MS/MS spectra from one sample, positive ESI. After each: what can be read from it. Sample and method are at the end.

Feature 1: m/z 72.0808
[53.4905, 48]  [55.0546, 690](C4H7+ loss of NH3)  [56.0499, 105](C3H6N+ loss of CH4)  [72.0809, 999](precursor)
Best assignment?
Composition C4H10N+; not identified further. (p = 1.00). It comes off at 911 s.
Candidates for C4H9N [M+H]+, with the chance of each: 21% Pyrrolidine, C1CCNC1 | 79% none of these

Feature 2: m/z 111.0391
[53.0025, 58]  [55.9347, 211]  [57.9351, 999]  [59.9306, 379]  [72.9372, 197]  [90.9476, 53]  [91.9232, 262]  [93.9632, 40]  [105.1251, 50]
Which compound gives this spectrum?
Reads as inorganic or metal-containing ion. (p = 0.80). It comes off at 915 s.

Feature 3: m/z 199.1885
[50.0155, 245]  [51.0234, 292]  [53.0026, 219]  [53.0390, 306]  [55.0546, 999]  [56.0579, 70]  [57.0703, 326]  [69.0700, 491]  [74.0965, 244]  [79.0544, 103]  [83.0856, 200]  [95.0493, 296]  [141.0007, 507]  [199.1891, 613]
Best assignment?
Ion C12H24NO+, likely [M+H]+ of C12H23NO; structure open. The selected precursor is its M+1 isotope peak. (p = 0.92). It comes off at 903 s.

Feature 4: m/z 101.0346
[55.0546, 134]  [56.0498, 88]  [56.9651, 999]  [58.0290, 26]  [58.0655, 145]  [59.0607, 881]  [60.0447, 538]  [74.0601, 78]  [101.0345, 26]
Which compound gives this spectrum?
Best ion formula, uncertain: C3H5N2O2+. Some main peaks are unassigned, so the spectrum may be mixed. It comes off at 915 s.

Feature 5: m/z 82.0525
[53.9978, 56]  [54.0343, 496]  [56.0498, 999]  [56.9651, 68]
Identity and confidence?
Small ions: 54.0343 C3H4N+. It comes off at 917 s.

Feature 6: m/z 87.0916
[58.0655, 74](C3H8N+ loss of CH3N)  [59.0607, 84](C2H7N2+ loss of C2H4)  [60.0446, 28]  [70.0652, 823](C4H8N+ loss of NH3)  [75.0203, 17]  [87.0917, 999](precursor)
What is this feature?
Tentatively Piperazine, C1CNCCN1 (C4H10N2, [M+H]+). (p = 0.70). It comes off at 923 s.
Candidates for C4H10N2 [M+H]+, with the chance of each: 70% Piperazine, C1CNCCN1 | 4% pyrrolidin-3-amine, NC1CCNC1 | 26% none of these

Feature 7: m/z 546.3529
[58.0655, 39]  [60.0811, 159](C3H10N+)  [71.0732, 58]  [86.0964, 266](C5H12N+)  [104.1070, 999](C5H14NO+)  [146.9815, 57](C2H5NaO4P+)  [456.9582, 47]  [487.2781, 211](C23H45NaO7P+ loss of C3H9N)  [546.3525, 351](precursor)
What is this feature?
Ion C26H54NNaO7P+, likely [M+Na]+ of C26H54NO7P; structure open. Likely class: Glycerophospholipids. (p = 0.99). It comes off at 920 s.

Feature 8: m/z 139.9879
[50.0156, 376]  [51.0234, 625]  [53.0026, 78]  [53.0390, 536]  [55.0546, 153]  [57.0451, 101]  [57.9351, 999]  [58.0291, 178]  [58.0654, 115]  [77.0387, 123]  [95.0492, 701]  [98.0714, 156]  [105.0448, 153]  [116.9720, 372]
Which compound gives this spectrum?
Not annotated. It comes off at 918 s.

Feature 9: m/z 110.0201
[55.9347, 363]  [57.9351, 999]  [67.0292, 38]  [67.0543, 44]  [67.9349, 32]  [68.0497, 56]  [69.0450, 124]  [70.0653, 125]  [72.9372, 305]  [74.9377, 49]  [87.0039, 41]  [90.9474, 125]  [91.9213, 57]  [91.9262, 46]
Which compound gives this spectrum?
Reads as inorganic or metal-containing ion. (p = 0.80). It comes off at 919 s.

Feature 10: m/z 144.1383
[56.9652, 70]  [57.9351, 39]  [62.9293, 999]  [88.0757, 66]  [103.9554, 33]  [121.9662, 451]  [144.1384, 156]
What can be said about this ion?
Best ion formula, uncertain: C8H18NO+. The call may need more than this one scan. Some main peaks are unassigned, so the spectrum may be mixed. It comes off at 904 s.

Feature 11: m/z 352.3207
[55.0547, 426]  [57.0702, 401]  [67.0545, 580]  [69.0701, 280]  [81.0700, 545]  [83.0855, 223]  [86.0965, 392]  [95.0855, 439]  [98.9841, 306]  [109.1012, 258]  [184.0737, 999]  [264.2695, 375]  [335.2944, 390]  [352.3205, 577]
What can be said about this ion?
Precursor loses NH3 to 335.2944. Small ions: 109.1012 C8H13+, 95.0855 C7H11+, 86.0965 C5H12N+, 83.0855 C6H11+, 81.0700 C6H9+, 69.0701 C5H9+, 67.0545 C5H7+, 57.0702 C4H9+, 55.0547 C4H7+. It comes off at 919 s.

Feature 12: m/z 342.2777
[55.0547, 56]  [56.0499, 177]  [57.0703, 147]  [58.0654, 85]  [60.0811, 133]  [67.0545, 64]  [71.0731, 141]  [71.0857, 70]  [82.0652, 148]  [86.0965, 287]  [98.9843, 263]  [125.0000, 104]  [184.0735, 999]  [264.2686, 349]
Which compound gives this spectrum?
Small ions: 86.0965 C5H12N+, 82.0652 C5H8N+, 71.0857 C5H11+, 67.0545 C5H7+, 60.0811 C3H10N+, 58.0654 C3H8N+, 57.0703 C4H9+, 56.0499 C3H6N+, 55.0547 C4H7+. It comes off at 913 s.

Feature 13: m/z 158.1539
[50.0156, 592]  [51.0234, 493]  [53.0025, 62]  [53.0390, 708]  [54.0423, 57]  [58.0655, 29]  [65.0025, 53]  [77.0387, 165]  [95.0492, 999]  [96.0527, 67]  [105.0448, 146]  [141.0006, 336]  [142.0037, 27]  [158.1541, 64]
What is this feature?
Best ion formula, uncertain: C9H20NO+. The call may need more than this one scan. It comes off at 902 s.

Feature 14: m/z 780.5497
[55.0546, 94](C4H7+)  [57.0702, 144](C4H9+)  [60.0811, 93](C3H10N+)  [67.0544, 263](C5H7+)  [71.0731, 199]  [81.0700, 184](C6H9+)  [86.0965, 999](C5H12N+)  [95.0857, 109](C7H11+)  [125.0000, 270](C2H6O4P+)  [146.9818, 265]  [184.0735, 812](C5H15NO4P+)  [597.4837, 94](C32H70O7P+)  [721.4722, 70]  [780.5506, 272](precursor)
Which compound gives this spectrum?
A weak lead: PC 36:5, C44H78NO8P, [M+H]+. (p = 0.69). It comes off at 912 s.

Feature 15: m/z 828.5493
[67.0544, 110](C5H7+)  [71.0732, 233]  [79.0542, 71](C6H7+)  [86.0965, 999](C5H12N+)  [91.0542, 114](C7H7+)  [91.9261, 94]  [95.0855, 64](C7H11+)  [125.0000, 112]  [146.9819, 85](C2H5NaO4P+)  [184.0734, 350]  [645.4825, 115]  [769.4715, 109]  [785.9031, 78]  [828.5512, 544](precursor)
Best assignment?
Ion C46H80NNaO8P+, likely [M+Na]+ of C46H80NO8P; structure open. Likely class: Glycerophospholipids. This scan alone may not settle the call. (p = 0.77). It comes off at 921 s.

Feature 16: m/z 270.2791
[51.0233, 209](C4H3+)  [53.0026, 177]  [55.0546, 190](C4H7+)  [57.0702, 501](C4H9+)  [65.0388, 177](C5H5+)  [69.0700, 186](C5H9+)  [71.0856, 191](C5H11+)  [81.0699, 336](C6H9+)  [91.0543, 248]  [93.0699, 353](C7H9+)  [95.0855, 285](C7H11+)  [107.0855, 177](C8H11+)  [119.0857, 154]  [270.2792, 999](precursor)
What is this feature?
Best ion formula, uncertain: C17H36NO+. (p = 0.69). It comes off at 923 s.

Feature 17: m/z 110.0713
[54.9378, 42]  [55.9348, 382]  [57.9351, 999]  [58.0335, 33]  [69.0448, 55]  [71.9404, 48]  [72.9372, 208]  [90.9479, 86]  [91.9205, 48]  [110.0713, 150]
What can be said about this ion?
Reads as inorganic or metal-containing ion. (p = 0.80). It comes off at 908 s.

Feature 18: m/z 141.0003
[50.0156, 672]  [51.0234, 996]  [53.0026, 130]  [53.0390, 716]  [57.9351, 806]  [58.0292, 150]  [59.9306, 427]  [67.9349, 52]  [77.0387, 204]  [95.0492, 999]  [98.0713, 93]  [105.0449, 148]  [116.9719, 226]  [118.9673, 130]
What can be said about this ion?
Composition C6H5O2S+; not identified further. Some main peaks are unassigned, so the spectrum may be mixed. It comes off at 913 s.

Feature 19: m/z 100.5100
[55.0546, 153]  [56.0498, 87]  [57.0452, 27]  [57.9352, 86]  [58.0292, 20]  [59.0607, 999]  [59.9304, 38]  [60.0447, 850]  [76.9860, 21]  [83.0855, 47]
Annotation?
Not annotated. It comes off at 915 s.

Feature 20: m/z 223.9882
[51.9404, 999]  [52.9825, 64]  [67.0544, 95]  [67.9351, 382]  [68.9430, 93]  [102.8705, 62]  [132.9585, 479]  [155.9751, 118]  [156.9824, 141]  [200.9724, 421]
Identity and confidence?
Reads as inorganic or metal-containing ion. (p = 0.80). It comes off at 900 s.

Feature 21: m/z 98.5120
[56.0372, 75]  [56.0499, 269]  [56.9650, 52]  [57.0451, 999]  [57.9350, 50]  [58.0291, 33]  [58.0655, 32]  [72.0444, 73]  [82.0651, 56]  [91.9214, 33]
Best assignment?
Unassigned. It comes off at 924 s.

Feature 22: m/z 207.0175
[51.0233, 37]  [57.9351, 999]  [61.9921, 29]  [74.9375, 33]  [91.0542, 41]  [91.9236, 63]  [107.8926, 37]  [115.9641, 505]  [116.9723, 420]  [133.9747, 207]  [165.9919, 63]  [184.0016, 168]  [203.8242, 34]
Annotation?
Reads as inorganic or metal-containing ion. (p = 0.80). It comes off at 907 s.

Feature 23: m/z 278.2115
[51.0234, 270](C4H3+)  [56.9651, 535]  [65.0388, 411](C5H5+)  [67.0544, 495](C5H7+)  [79.0542, 261](C6H7+)  [81.0699, 408](C6H9+)  [95.0856, 372](C7H11+)  [149.0234, 261]  [151.0628, 837](C8H9NO2+•)  [166.0861, 461](C9H12NO2+ from *OC(=O)c1ccc(N(C)C)cc1)  [231.9954, 214]  [236.0715, 427]  [250.0063, 205]  [278.2115, 999](precursor)
What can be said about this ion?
Likely 2-Ethylhexyl 4-(dimethylamino)benzoate, CCCCC(CC)COC(=O)c1ccc(N(C)C)cc1 (C17H27NO2, [M+H]+). Likely class: Benzene and substituted derivatives. (p = 0.87). It comes off at 902 s.
Candidates for C17H27NO2 [M+H]+, with the chance of each: 87% 2-Ethylhexyl 4-(dimethylamino)benzoate, CCCCC(CC)COC(=O)c1ccc(N(C)C)cc1 | 13% none of these

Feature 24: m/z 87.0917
[58.0655, 96](C3H8N+ loss of CH3N)  [59.3127, 48]  [64.2538, 52]  [69.8350, 52]  [70.0652, 811](C4H8N+ loss of NH3)  [84.7945, 54]  [87.0918, 999](precursor)
What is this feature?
Ion C4H11N2+, likely [M+H]+ of C4H10N2; structure open. (p = 0.85). It comes off at 900 s.
Candidates for C4H10N2 [M+H]+, with the chance of each: 11% 2-methylprop-1-ene-1,1-diamine, CC(C)=C(N)N | 4% 1-imino-2-methylpropan-2-amine, CC(C)(N)C=N | 4% but-3-ene-1,1-diamine, C=CCC(N)N | 4% 2-(methylideneamino)propan-2-amine, C=NC(C)(C)N | 3% pyrrolidin-3-amine, NC1CCNC1 | 74% none of these

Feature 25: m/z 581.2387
[154.0650, 68](C11H8N+)  [182.0833, 73]  [211.0866, 64](C13H11N2O+)  [225.1021, 61](C14H13N2O+)  [241.0970, 106](C14H13N2O2+)  [253.0971, 337](C15H13N2O2+)  [254.1004, 59]  [283.1077, 999](C16H15N2O3+)  [284.1113, 166]  [295.1078, 719](C17H15N2O3+)  [296.1107, 114]  [297.1229, 176](C17H17N2O3+)  [299.1395, 360](C17H19N2O3+)  [581.2394, 391](precursor)
Annotation?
Best ion formula, uncertain: C33H33N4O6+. (p = 0.64). It comes off at 920 s.

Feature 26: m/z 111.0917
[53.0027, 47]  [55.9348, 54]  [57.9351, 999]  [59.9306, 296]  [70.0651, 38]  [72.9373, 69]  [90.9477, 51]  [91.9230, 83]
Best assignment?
Reads as inorganic or metal-containing ion. (p = 0.80). It comes off at 901 s.

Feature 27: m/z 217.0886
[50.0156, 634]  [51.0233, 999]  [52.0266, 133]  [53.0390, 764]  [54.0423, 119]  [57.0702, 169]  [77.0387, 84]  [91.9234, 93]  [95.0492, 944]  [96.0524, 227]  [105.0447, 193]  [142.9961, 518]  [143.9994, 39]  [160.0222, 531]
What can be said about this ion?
Small ions: 95.0492 C6H7O+, 57.0702 C4H9+, 53.0390 C4H5+, 51.0233 C4H3+. Ranked ion formulas (unconfirmed): C10H17O3S+, score 0.14. It comes off at 912 s.

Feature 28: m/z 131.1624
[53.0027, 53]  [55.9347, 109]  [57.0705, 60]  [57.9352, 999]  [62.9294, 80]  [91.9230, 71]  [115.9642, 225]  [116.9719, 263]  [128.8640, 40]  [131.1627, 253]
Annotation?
Reads as inorganic or metal-containing ion. (p = 0.80). It comes off at 901 s.

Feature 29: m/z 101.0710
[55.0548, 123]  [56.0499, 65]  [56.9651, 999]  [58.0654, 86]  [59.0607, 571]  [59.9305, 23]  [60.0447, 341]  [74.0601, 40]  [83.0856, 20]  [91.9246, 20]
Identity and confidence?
Composition C4H9N2O+; not identified further. It comes off at 904 s.

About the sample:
Sample origin: Homo sapiens
Acquired on: Q Exactive
Material: plasma
Clinical group: first episode psychosis
Project: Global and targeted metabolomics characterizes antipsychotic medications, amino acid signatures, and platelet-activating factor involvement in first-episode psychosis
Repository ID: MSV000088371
